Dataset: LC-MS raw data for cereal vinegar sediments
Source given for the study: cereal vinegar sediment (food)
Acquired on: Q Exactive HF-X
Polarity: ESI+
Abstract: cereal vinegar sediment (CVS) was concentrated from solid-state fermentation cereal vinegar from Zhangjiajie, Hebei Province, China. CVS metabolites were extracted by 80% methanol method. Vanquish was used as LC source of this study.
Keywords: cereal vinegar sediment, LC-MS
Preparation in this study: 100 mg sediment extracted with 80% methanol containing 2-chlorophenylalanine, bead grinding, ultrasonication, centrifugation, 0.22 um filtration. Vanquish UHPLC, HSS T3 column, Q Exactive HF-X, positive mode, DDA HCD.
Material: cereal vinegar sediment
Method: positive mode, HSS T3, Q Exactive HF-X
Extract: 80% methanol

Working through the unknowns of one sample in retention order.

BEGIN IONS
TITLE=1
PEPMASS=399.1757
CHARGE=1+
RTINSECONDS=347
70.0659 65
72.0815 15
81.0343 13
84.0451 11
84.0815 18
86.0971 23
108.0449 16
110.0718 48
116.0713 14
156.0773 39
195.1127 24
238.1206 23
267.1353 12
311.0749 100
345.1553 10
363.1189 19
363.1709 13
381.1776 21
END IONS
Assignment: Losses from the precursor: C5H8O4 to 267.1353. Low-mass fragments fit 156.0773 C6H10N3O2+, 116.0713 C5H10NO2+, 110.0718 C5H8N3+, 108.0449 C6H6NO+, 86.0971 C5H12N+, 84.0815 C5H10N+, 84.0451 C4H6NO+, 81.0343 C5H5O+, 72.0815 C4H10N+, 70.0659 C4H8N+.

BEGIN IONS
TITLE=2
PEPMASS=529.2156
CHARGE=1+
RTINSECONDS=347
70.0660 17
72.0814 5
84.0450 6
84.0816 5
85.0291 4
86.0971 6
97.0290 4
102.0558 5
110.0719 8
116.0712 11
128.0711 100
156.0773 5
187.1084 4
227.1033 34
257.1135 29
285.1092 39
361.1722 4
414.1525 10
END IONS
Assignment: Low-mass fragments fit 156.0773 C6H10N3O2+, 128.0711 C6H10NO2+, 116.0712 C5H10NO2+, 110.0719 C5H8N3+, 86.0971 C5H12N+, 84.0450 C4H6NO+, 70.0660 C4H8N+.

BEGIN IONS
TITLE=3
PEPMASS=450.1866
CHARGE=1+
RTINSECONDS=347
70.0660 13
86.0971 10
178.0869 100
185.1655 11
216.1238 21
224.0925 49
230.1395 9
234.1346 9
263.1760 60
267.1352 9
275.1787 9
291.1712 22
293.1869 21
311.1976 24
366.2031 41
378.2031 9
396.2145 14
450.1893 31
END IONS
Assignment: Tentative formulas, best first: C21H28N3O8+, score 0.66. Top candidate: [M+H]+ of C21H27N3O8. Under C21H28N3O8+: peaks explained: 378.2031 C19H28N3O5+, 366.2031 C18H28N3O5+, 293.1869 C16H25N2O3+, 291.1712 C16H23N2O3+, 267.1352 C13H19N2O4+, 263.1760 C15H23N2O2+, 234.1346 C10H20NO5+, 230.1395 C11H20NO4+, 224.0925 C11H14NO4+, 216.1238 C10H18NO4+, 185.1655 C10H21N2O+, 178.0869 C10H12NO2+, 86.0971 C5H12N+, 70.0660 C4H8N+.

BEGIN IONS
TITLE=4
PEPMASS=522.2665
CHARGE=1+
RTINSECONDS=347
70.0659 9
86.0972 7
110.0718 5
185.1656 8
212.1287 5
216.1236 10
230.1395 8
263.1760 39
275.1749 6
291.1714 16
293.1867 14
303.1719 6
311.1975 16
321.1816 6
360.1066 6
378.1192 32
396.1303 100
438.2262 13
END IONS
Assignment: Low-mass fragments fit 110.0718 C5H8N3+, 86.0972 C5H12N+, 70.0659 C4H8N+.

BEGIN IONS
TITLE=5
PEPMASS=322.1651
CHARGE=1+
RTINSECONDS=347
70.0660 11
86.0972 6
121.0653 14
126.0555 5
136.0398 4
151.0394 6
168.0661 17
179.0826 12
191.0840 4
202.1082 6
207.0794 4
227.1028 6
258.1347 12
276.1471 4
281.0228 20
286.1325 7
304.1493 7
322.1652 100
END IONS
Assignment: Reads as calcium adduct ion (CaC12H27N4O2Na+). (p = 0.52)

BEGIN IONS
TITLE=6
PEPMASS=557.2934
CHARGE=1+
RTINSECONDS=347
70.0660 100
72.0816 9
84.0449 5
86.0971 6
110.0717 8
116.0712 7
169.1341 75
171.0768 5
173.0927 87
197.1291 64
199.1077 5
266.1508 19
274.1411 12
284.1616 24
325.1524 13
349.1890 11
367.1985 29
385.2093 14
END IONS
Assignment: Low-mass fragments fit 173.0927 C7H13N2O3+, 171.0768 C7H11N2O3+, 169.1341 C9H17N2O+, 116.0712 C5H10NO2+, 110.0717 C5H8N3+, 86.0971 C5H12N+, 72.0816 C4H10N+, 70.0660 C4H8N+.

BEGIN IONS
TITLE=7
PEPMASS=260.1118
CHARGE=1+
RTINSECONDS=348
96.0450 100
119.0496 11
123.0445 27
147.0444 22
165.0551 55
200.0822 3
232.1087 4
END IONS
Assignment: Low-mass fragments fit 123.0445 C7H7O2+, 96.0450 C5H6NO+. Tentative formulas, best first: C11H18NO6+, score 0.41.

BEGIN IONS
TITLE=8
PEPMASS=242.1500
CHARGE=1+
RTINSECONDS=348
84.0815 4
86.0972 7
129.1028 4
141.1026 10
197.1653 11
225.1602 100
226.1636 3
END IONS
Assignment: Tentative composition C11H20N3O3+. This ion alone may not settle the call. Much of the strong signal is not assigned to this ion.

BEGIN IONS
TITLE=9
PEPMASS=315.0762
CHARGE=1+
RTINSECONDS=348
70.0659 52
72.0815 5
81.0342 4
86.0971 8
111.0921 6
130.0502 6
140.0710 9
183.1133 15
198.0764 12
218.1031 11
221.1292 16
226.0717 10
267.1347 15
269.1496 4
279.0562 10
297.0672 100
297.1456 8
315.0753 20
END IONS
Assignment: Losses from the precursor: H2O to 297.0672. Low-mass fragments fit 140.0710 C7H10NO2+, 130.0502 C5H8NO3+, 111.0921 C6H11N2+, 86.0971 C5H12N+, 70.0659 C4H8N+. Tentative formulas, best first: C11H15N4O5S+, score 0.13.

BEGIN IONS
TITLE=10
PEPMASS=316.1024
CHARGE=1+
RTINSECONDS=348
60.0452 10 C2H6NO+
70.0659 96 C4H8N+
72.0816 21 C4H10N+
84.0451 8 C4H6NO+
86.0972 11 C5H12N+
106.0505 27 C3H8NO3+
116.0711 18 C5H10NO2+
130.0506 8 C5H8NO3+
142.0506 7 C6H8NO3+
169.1341 100
173.1290 13
183.1133 31
197.1289 27
203.1027 7
238.0714 12 C11H12NO5+ (loss of C2H6O3)
298.0696 17 C13H14O8+•
298.1302 11
298.1670 19
END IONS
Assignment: Ion formula C13H18NO8+; adduct and structure open. This scan alone may not settle the call. (p = 0.90)

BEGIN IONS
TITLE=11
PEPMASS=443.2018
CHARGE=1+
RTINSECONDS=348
70.0659 15 C4H8N+
72.0816 20 C4H10N+
116.0712 22 C5H10NO2+
136.0760 8 C8H10NO+
150.0918 16 C9H12NO+
182.0818 8 C9H12NO3+
182.1184 12 C10H16NO2+
198.1132 6 C10H16NO3+
203.1031 7 C8H15N2O4+
216.1236 18 C10H18NO4+
260.0923 12
281.1505 11 C14H21N2O4+
293.1194 8 C19H17O3+
311.1291 8 C19H19O4+
313.1558 6 C18H21N2O3+
359.1607 100 C19H23N2O5+ (loss of CH8O4)
389.1725 20 C20H25N2O6+ (loss of 3 H2O)
407.1864 20
END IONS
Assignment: Likely formula C20H30N2O9 ([M+H]+, ion C20H31N2O9+). Likely class: Carboxylic acids and derivatives. (p = 0.80).
Chance of each structure for C20H30N2O9 [M+H]+: CC(C)C(NCC1(O)OCC(O)C(O)C1O)C(=O)NC(Cc1ccc(O)cc1)C(=O)O (0.10); CC(C)C(NCC(=O)C(O)C(O)C(O)CO)C(=O)NC(Cc1ccc(O)cc1)C(=O)O (in silico) (0.06); not listed (0.84)

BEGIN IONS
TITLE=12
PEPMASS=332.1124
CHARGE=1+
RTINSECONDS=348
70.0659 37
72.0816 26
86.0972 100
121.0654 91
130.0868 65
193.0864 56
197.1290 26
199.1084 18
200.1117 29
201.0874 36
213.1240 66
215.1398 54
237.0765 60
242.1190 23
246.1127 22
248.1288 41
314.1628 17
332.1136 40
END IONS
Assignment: Losses from the precursor: C3H2O3 to 246.1127. Low-mass fragments fit 130.0868 C6H12NO2+, 121.0654 C8H9O+, 86.0972 C5H12N+, 72.0816 C4H10N+, 70.0659 C4H8N+.

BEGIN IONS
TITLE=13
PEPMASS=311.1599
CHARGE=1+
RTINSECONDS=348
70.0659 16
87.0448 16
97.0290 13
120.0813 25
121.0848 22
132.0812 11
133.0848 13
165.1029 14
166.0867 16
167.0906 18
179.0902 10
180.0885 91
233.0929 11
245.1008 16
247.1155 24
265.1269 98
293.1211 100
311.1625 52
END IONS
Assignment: Tentative composition C15H23N2O5+. This ion alone may not settle the call.

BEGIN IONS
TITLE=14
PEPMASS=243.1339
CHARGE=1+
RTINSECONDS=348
70.0659 4 C4H8N+
84.0816 4 C5H10N+
86.0972 16 C5H12N+
135.0921 13 C8H11N2+
141.1026 4 C7H13N2O+
142.1064 5
147.0920 14 C9H11N2+ (loss of C2H8O4)
161.1078 14 C10H13N2+ (loss of CH6O4)
163.0871 8 C9H11N2O+ (loss of C2H8O3)
177.1029 13 C10H13N2O+ (loss of CH6O3)
179.1185 5 C10H15N2O+ (loss of CH2O2 + H2O)
189.1027 15 C11H13N2O+ (loss of 3 H2O)
197.1289 13 C10H17N2O2+ (loss of CH2O2)
198.1687 9
207.1134 28 C11H15N2O2+ (loss of 2 H2O)
225.1240 57 C11H17N2O3+ (loss of H2O)
226.1637 100
243.1349 61 precursor
END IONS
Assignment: Likely formula C11H18N2O4 ([M+H]+, ion C11H19N2O4+). (p = 0.97)

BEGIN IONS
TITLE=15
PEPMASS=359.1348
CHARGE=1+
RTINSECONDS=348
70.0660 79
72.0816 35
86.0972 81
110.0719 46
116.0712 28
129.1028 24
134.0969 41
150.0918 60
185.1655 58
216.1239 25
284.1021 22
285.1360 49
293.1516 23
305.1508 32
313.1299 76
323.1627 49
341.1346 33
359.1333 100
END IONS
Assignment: Losses from the precursor: CH2O2 to 313.1299, C2H2O3 to 285.1360. Low-mass fragments fit 150.0918 C9H12NO+, 134.0969 C9H12N+, 129.1028 C6H13N2O+, 116.0712 C5H10NO2+, 110.0719 C5H8N3+, 86.0972 C5H12N+, 72.0816 C4H10N+, 70.0660 C4H8N+. Tentative formulas, best first: C17H19N4O5+, score 0.30.

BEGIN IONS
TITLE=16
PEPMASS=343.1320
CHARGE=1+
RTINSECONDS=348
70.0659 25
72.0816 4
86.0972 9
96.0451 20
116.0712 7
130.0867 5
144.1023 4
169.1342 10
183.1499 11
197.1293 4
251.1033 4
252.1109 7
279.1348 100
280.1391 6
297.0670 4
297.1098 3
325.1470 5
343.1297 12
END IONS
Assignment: Low-mass fragments fit 169.1342 C9H17N2O+, 116.0712 C5H10NO2+, 96.0451 C5H6NO+, 86.0972 C5H12N+, 70.0659 C4H8N+. Tentative formulas, best first: C15H23N2O5S+, score 0.38.

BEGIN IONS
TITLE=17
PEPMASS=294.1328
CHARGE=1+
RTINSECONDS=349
70.0660 12 C4H8N+
81.0343 33 C5H5O+
84.0452 9 C4H6NO+
107.0497 10 C7H7O+
108.0531 9
120.0813 29 C8H10N+
136.0762 27 C8H10NO+
137.0796 27
145.0740 16
161.0601 19 C10H9O2+
191.1182 7
248.1074 27
248.1321 14
249.1239 10
258.1107 15
276.0885 7
277.1147 8
294.1351 100 precursor
END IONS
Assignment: Tentative composition C15H20NO5+. (p = 0.72)

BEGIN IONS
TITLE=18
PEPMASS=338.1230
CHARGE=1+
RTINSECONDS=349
70.0659 20 C4H8N+
81.0342 8 C5H5O+
84.0815 12 C5H10N+
86.0972 9 C5H12N+
110.0719 6
128.0711 31 C6H10NO2+
129.0748 17
140.0348 8 C6H6NO3+
152.0569 8 C4H10NO5+
164.1072 10 C10H14NO+
176.0712 8 C10H10NO2+
221.1286 8
280.0832 9 C13H14NO6+ (loss of C3H6O)
297.0673 34
315.0776 19
320.1138 17 C16H18NO6+ (loss of H2O)
320.1589 6
338.1239 100 precursor
END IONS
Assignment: Tentative composition C16H20NO7+. This ion alone may not settle the call. (p = 0.68)

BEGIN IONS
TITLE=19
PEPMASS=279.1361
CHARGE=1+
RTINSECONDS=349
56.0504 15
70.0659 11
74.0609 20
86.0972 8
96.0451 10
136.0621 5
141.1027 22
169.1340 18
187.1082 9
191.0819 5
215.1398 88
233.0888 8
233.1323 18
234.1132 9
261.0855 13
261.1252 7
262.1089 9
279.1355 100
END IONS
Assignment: Losses from the precursor: CH2O2 to 233.1323. Tentative formulas, best first: C11H23N2O4S+, score 0.81. Top candidate: [M+H]+ of C11H22N2O4S. Under C11H23N2O4S+: fragment formulas: 233.1323 C10H21N2O2S+, 215.1398 C10H19N2O3+, 187.1082 C8H15N2O3+, 169.1340 C9H17N2O+, 141.1027 C7H13N2O+, 96.0451 C5H6NO+, 86.0972 C5H12N+, 74.0609 C3H8NO+, 70.0659 C4H8N+, 56.0504 C3H6N+.

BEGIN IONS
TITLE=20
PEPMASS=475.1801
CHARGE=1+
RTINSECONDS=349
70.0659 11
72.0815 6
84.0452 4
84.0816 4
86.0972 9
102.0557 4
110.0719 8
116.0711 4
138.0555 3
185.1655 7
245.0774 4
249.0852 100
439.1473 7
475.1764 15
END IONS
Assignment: Low-mass fragments fit 110.0719 C5H8N3+, 86.0972 C5H12N+, 72.0815 C4H10N+, 70.0659 C4H8N+.

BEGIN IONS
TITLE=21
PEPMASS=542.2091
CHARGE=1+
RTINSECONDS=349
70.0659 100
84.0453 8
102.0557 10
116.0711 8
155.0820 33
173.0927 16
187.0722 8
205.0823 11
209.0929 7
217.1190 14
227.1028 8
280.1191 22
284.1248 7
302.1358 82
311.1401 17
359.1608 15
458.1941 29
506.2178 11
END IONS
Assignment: Low-mass fragments fit 173.0927 C7H13N2O3+, 155.0820 C7H11N2O2+, 116.0711 C5H10NO2+, 102.0557 C4H8NO2+, 84.0453 C4H6NO+, 70.0659 C4H8N+. Tentative formulas, best first: C22H32N5O11+, score 0.12.

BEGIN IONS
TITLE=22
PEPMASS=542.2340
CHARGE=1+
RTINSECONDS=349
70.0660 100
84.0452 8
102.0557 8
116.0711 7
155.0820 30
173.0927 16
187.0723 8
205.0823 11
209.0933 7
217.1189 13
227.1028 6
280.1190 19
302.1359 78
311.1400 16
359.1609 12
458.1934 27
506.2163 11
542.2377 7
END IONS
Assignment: Losses from the precursor: 2 H2O to 506.2163. Low-mass fragments fit 173.0927 C7H13N2O3+, 155.0820 C7H11N2O2+, 116.0711 C5H10NO2+, 102.0557 C4H8NO2+, 84.0452 C4H6NO+, 70.0660 C4H8N+.

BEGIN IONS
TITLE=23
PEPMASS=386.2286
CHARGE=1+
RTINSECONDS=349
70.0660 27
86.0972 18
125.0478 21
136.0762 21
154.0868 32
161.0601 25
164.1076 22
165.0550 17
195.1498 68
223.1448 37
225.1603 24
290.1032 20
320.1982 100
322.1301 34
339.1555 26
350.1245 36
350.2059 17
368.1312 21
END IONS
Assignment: Low-mass fragments fit 164.1076 C10H14NO+, 154.0868 C8H12NO2+, 136.0762 C8H10NO+, 86.0972 C5H12N+, 70.0660 C4H8N+. Tentative formulas, best first: C18H32N3O6+, score 0.21.

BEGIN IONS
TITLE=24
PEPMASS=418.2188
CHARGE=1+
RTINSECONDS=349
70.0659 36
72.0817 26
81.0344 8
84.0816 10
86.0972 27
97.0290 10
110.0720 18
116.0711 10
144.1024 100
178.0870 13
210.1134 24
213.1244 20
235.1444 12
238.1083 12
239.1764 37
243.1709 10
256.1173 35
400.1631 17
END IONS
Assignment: Low-mass fragments fit 144.1024 C7H14NO2+, 116.0711 C5H10NO2+, 110.0720 C5H8N3+, 97.0290 C5H5O2+, 86.0972 C5H12N+, 84.0816 C5H10N+, 81.0344 C5H5O+, 72.0817 C4H10N+, 70.0659 C4H8N+.

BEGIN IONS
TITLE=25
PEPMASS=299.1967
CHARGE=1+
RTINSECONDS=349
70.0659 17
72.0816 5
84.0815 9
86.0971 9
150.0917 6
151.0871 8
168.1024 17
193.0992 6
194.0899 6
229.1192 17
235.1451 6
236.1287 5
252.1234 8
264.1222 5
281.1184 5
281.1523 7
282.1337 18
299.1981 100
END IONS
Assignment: Low-mass fragments fit 151.0871 C8H11N2O+, 150.0917 C9H12NO+, 86.0971 C5H12N+, 84.0815 C5H10N+, 72.0816 C4H10N+, 70.0659 C4H8N+.
